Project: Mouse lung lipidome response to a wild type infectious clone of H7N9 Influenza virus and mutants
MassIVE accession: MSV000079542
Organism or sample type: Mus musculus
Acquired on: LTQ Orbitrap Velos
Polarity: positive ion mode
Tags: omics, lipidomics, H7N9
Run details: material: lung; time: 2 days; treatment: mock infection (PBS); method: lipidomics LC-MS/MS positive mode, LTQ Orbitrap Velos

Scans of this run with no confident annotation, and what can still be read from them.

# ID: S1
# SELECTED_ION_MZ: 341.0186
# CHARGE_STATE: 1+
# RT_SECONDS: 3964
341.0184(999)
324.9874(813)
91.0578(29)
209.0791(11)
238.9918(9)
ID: Reads as inorganic or metal-containing ion.

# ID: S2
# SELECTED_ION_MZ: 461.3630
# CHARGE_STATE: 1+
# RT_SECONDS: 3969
149.0235(999) "C8H5O3+"
389.2534(58)
255.1194(53)
100.1121(35)
331.1111(31)
109.1018(24)
268.8908(24)
153.9941(23)
456.2414(22)
123.0424(22)
92.8812(22)
101.1148(22)
123.9327(22)
116.0622(21)
364.3551(21)
ID: Likely formula C29H48O4 ([M+H]+, ion C29H49O4+). Likely class: Benzene and substituted derivatives.
Possible structures for C29H48O4 [M+H]+ (probability): 0.16 1-O-decyl 2-O-undecyl benzene-1,2-dicarboxylate, CCCCCCCCCCCOC(=O)c1ccccc1C(=O)OCCCCCCCCCC; 0.10 2-henicosoxycarbonylbenzoic acid, CCCCCCCCCCCCCCCCCCCCCOC(=O)c1ccccc1C(=O)O; 0.03 2-O-heptan-2-yl 1-O-tetradecyl benzene-1,2-dicarboxylate, CCCCCCCCCCCCCCOC(=O)c1ccccc1C(=O)OC(C)CCCCC; 0.71 not listed

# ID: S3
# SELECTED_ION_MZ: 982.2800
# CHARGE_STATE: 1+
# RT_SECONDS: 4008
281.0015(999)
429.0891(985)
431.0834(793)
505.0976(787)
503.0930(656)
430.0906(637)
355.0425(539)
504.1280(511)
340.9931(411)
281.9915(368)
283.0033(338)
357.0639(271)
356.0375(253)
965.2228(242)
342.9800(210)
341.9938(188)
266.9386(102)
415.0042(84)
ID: Reads as siloxane background ion. A better scan would help confirm this.

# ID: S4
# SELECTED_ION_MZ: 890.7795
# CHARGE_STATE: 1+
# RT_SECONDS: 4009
591.5319(999)
617.5382(894)
873.6537(364)
619.5511(311) "C36H75O7+"
577.5577(301) "C38H73O3+"
575.5386(261) "C38H71O3+"
603.5674(137)
593.5709(124)
589.5178(56) "C38H69O4+"
831.6470(35)
618.4915(26)
592.4583(20)
855.8160(15)
874.3760(12)
ID: Composition C55H104NO7+; not identified further. Likely class: Glycerolipids. A better scan would help confirm this.

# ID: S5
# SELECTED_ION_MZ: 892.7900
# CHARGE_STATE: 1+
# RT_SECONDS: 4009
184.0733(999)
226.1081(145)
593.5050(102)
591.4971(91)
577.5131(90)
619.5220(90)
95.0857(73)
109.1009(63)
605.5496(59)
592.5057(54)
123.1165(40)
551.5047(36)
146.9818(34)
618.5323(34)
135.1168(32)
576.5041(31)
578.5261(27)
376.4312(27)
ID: Fragments with one fitting formula: 109.1009 C8H13+, 95.0857 C7H11+. No confident formula. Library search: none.

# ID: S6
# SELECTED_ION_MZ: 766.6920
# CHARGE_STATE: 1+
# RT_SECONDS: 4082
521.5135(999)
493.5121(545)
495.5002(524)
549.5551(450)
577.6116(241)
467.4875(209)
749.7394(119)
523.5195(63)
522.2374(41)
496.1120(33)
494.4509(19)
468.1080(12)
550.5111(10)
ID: Composition C47H92NO6+; not identified further. A better scan would help confirm this.

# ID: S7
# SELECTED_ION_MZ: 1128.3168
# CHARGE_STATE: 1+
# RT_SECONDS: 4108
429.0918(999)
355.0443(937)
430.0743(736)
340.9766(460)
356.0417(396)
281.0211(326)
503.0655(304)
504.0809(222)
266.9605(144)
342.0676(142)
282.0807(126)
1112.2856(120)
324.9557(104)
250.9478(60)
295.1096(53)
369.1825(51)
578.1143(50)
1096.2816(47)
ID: Reads as siloxane background ion. A better scan would help confirm this.

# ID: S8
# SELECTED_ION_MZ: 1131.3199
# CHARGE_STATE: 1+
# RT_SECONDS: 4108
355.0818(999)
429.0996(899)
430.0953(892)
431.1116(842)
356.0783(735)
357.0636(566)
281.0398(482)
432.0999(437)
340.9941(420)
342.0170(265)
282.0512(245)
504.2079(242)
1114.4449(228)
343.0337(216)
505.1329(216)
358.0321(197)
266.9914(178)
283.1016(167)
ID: Reads as siloxane background ion. A better scan would help confirm this.

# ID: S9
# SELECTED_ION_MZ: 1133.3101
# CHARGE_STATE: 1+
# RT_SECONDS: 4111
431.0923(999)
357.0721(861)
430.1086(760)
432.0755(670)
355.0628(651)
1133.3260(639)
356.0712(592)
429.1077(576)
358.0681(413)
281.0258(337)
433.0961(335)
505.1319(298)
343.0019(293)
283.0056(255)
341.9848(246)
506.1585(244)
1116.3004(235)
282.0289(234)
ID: Reads as siloxane background ion. A better scan would help confirm this.

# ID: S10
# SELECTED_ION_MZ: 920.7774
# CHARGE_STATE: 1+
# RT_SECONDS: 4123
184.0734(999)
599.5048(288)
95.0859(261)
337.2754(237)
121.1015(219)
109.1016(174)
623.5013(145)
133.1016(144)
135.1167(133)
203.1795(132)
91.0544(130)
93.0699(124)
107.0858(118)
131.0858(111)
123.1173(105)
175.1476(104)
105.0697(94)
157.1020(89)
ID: Fragments with one fitting formula: 157.1020 C12H13+, 135.1167 C10H15+, 133.1016 C10H13+, 131.0858 C10H11+, 123.1173 C9H15+, 121.1015 C9H13+, 109.1016 C8H13+, 107.0858 C8H11+, 105.0697 C8H9+, 95.0859 C7H11+, 93.0699 C7H9+, 91.0544 C7H7+. No confident formula. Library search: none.

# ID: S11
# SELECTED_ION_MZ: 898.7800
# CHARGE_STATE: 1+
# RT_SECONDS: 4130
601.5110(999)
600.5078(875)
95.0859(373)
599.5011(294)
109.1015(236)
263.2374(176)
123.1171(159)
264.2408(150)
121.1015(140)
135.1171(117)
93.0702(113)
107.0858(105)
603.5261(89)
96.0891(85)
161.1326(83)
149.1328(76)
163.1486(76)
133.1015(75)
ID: Composition C57H102NO6+; not identified further. The selected precursor is its M+2 isotope peak.

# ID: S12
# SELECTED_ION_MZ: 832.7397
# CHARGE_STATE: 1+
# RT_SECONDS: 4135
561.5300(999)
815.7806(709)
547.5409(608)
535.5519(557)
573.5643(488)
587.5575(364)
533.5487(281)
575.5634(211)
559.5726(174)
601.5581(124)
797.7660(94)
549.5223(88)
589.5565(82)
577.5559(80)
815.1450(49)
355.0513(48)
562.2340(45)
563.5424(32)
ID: Ion formula probably C52H98NO6+.

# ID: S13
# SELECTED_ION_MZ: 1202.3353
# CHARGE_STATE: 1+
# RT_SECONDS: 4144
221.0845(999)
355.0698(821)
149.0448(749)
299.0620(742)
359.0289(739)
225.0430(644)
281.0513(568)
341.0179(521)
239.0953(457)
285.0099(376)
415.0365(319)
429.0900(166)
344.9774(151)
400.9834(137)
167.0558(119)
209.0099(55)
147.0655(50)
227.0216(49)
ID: Fragments with one fitting formula: 149.0448 C5H9O5+, 147.0655 C6H11O4+. No confident formula. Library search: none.

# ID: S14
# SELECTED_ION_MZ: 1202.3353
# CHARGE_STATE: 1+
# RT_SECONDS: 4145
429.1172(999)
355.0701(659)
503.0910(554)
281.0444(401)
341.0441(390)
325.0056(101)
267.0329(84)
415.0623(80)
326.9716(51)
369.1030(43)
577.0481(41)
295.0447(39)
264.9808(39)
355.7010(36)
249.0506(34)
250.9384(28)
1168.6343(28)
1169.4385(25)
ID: Reads as siloxane background ion. A better scan would help confirm this.

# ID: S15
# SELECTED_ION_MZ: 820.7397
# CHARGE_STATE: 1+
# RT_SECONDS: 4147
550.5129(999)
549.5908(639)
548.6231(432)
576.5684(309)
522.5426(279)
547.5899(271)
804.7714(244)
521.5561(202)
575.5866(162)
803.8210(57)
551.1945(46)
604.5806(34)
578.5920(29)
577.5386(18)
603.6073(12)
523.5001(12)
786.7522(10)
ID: Ion formula probably C51H98NO6+. A better scan would help confirm this.

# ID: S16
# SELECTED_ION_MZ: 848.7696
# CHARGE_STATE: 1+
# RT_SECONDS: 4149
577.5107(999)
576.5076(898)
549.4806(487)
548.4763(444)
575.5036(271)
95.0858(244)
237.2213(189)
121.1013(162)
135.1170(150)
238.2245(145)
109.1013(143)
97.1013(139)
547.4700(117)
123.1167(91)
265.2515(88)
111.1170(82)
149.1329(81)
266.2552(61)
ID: Composition C53H102NO6+; not identified further.

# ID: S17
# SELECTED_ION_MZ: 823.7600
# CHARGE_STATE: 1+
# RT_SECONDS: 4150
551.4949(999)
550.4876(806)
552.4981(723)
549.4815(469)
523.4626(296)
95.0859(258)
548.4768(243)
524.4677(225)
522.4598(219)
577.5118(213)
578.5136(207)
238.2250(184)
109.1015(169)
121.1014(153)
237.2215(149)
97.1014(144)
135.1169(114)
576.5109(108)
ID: Ion formula probably C51H100NO6+. The selected precursor is its M+1 isotope peak.

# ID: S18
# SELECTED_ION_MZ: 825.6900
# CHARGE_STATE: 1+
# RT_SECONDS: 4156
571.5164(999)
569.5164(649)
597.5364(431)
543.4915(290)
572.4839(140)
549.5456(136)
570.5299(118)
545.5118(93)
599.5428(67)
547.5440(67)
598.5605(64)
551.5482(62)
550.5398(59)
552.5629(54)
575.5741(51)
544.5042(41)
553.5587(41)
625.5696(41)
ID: Ion formula probably C51H94NaO6+. A better scan would help confirm this.

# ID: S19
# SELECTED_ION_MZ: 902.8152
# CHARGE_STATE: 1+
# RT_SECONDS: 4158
100.1123(999)
646.4901(195)
598.4890(170)
576.5058(167)
597.4875(150)
575.5042(142) "C37H67O4+"
647.4996(120)
619.4702(107)
648.5056(103)
620.4692(96)
622.4903(91)
645.4837(87)
621.4844(87)
624.5100(86)
184.0728(64)
95.0859(53) "C7H11+"
626.5203(48)
623.5029(47)
ID: Ion formula probably C57H108NO6+. A better scan would help confirm this.

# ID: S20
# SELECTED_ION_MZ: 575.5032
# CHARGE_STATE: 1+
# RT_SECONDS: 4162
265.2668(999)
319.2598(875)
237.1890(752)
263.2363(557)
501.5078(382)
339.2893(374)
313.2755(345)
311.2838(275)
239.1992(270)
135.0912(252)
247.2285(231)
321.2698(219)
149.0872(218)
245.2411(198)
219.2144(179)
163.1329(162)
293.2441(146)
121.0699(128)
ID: Ion formula probably C37H67O4+.

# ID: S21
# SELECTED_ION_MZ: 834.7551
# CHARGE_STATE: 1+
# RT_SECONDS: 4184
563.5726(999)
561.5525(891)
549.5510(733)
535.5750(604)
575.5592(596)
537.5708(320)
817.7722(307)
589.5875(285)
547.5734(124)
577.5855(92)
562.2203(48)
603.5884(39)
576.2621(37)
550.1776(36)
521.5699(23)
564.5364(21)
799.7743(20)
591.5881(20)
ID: Ion formula probably C52H100NO6+.

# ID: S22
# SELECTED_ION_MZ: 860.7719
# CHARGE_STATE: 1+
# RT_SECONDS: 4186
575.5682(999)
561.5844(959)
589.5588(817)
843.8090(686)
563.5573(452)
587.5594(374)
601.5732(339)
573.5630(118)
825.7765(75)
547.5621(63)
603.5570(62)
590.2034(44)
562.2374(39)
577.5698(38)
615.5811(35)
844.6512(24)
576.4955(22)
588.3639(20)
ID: Ion formula probably C54H102NO6+.

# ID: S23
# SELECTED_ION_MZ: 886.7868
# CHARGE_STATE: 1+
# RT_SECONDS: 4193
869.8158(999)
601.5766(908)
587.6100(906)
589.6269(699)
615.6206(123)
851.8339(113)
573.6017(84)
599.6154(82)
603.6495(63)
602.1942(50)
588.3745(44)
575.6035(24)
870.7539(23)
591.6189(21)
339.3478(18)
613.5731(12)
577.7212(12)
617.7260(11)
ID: Ion formula probably C56H104NO6+.

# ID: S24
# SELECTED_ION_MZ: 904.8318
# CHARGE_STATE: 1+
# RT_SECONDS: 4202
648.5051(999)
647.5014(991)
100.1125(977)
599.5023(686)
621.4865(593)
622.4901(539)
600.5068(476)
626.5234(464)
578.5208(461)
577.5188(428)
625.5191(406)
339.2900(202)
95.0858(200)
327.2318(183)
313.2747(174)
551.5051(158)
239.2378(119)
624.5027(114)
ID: Ion formula probably C57H110NO6+. A better scan would help confirm this.

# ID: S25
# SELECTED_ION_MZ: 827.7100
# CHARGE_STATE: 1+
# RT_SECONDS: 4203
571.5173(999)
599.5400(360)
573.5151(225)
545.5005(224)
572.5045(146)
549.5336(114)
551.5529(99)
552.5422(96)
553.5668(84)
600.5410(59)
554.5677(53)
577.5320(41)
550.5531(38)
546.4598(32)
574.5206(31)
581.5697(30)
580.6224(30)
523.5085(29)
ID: Composition C51H96NaO6+; not identified further. A better scan would help confirm this.
